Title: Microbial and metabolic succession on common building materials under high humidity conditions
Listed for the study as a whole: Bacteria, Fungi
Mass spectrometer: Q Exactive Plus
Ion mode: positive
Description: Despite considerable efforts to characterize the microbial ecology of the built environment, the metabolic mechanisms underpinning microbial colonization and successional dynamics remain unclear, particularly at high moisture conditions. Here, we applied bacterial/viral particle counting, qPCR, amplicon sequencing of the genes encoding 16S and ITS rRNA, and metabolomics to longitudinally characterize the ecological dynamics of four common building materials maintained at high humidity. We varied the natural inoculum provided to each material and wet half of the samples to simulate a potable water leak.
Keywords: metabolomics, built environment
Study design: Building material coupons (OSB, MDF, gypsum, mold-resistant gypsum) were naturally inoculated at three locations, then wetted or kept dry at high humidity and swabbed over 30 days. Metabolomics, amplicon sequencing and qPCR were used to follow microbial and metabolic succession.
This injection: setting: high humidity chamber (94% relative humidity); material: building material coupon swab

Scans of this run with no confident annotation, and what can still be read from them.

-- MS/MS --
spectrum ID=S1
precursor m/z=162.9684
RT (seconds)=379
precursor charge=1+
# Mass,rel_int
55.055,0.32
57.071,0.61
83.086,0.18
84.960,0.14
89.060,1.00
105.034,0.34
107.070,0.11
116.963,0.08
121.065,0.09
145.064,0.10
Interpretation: No confident match or formula.

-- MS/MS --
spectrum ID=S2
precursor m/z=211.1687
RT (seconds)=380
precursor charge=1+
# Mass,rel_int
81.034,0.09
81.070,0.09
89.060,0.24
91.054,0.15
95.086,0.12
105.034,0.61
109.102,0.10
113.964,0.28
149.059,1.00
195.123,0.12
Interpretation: Ion C13H23O2+, likely [M+H]+ of C13H22O2; structure open. Much of the strong signal is not assigned to this ion.

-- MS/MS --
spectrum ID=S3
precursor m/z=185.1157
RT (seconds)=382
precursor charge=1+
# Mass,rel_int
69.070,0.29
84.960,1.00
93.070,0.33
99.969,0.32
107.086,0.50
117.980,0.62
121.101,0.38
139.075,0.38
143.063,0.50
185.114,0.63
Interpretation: Neutral losses: C2H6O to 139.075, CH2O2 + H2O to 121.101. By mass alone: 121.101 C9H13+, 107.086 C8H11+, 93.070 C7H9+, 69.070 C5H9+.

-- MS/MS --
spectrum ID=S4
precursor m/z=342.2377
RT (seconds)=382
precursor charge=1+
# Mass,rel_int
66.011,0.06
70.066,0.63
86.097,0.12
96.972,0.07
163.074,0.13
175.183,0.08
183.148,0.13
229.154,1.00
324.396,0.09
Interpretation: Likely diprotin A, CCC(C)C(N)C(=O)N1CCCC1C(=O)NC(C(=O)O)C(C)CC or a close isomer (C17H31N3O4, [M+H]+).
Peak assignments: 70.066: C4H8N+; 86.097: C5H12N+; 163.074: C10H11O2+; 183.148: C10H19N2O+; 229.154: C11H21N2O3+
Chance of each structure for C17H31N3O4 [M+H]+: diprotin A, CCC(C)C(N)C(=O)N1CCCC1C(=O)NC(C(=O)O)C(C)CC 0.13; not listed 0.87

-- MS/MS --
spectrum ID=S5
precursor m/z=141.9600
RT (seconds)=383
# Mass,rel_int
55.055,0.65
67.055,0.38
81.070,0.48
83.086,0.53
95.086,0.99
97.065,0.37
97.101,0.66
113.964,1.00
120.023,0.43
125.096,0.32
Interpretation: No confident match or formula.

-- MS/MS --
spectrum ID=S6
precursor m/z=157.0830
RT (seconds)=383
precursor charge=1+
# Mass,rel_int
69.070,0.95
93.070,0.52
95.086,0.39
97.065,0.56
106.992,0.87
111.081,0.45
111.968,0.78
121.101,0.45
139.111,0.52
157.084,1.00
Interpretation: Best ion formula, uncertain: C6H14NaO3+. Another ion of the same compound would help confirm this. Much of the strong signal is not assigned to this ion.

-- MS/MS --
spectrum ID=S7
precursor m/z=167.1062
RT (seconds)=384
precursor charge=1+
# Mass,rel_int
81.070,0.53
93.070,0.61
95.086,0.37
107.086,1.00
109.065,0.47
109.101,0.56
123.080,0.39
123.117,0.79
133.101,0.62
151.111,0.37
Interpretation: Ion C10H15O2+, likely [M+H]+ of C10H14O2; structure open.
Peak assignments: 81.070: C6H9+ (C4H6O2 lost); 93.070: C7H9+ (C3H6O2 lost); 95.086: C7H11+ (C3H4O2 lost); 107.086: C8H11+ (C2H4O2 lost); 109.065: C7H9O+ (C3H6O lost); 109.101: C8H13+ (C2H2O2 lost); 123.080: C8H11O+ (C2H4O lost); 123.117: C9H15+ (CO2 lost)
Chance of each structure for C10H14O2 [M+H]+: Nepetalactone, CC1=COC(=O)C2C(C)CCC12 0.07; Wine lactone, CC1=CC2OC(=O)C(C)C2CC1 0.04; not listed 0.89

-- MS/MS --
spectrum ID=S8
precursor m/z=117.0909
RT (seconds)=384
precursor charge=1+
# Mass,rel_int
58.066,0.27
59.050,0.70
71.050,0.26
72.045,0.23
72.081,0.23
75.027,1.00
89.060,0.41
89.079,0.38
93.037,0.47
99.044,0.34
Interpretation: The ion is C6H13O2+. Much of the strong signal is not assigned to this ion.

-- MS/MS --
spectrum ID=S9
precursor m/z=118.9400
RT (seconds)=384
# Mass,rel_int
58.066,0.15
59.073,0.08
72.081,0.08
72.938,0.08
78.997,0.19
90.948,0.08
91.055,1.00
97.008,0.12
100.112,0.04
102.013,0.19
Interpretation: No confident match or formula.

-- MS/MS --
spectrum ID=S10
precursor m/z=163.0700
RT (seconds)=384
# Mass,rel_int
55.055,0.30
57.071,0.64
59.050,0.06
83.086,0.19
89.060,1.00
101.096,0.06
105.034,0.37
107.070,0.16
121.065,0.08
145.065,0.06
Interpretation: By mass alone: 107.070 C4H11O3+, 89.060 C4H9O2+, 59.050 C3H7O+.

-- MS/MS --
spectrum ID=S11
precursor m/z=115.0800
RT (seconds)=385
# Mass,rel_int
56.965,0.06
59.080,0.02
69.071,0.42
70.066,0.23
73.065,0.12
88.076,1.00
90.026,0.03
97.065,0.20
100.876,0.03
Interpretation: Not annotated.

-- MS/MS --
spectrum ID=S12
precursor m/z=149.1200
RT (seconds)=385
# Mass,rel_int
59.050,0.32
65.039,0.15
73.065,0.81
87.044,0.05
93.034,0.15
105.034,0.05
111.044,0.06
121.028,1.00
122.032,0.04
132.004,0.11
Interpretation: No annotation.

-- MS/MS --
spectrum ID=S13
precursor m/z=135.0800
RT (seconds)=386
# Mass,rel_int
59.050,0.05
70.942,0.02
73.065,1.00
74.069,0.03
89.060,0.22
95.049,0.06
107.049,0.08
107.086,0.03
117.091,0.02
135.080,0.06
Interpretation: The ion is C9H11O+.

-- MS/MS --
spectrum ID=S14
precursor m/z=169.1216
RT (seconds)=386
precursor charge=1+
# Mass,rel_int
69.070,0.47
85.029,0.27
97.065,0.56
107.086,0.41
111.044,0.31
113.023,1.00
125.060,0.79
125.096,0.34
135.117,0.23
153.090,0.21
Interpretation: Ion C10H17O2+, likely [M+H]+ of C10H16O2; structure open.
Peak assignments: 69.070: C5H9+; 85.029: C4H5O2+ (C6H12 lost); 97.065: C6H9O+ (C4H8O lost); 107.086: C8H11+ (C2H6O2 lost); 111.044: C6H7O2+ (C4H10 lost); 125.060: C7H9O2+ (C3H8 lost); 125.096: C8H13O+ (C2H4O lost); 153.090: C9H13O2+ (CH4 lost)

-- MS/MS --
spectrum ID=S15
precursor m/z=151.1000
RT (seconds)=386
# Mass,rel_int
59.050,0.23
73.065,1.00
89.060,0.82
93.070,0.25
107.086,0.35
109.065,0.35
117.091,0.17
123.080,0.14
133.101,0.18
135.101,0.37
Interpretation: By mass alone: 123.080 C8H11O+, 109.065 C7H9O+, 107.086 C8H11+, 93.070 C7H9+.
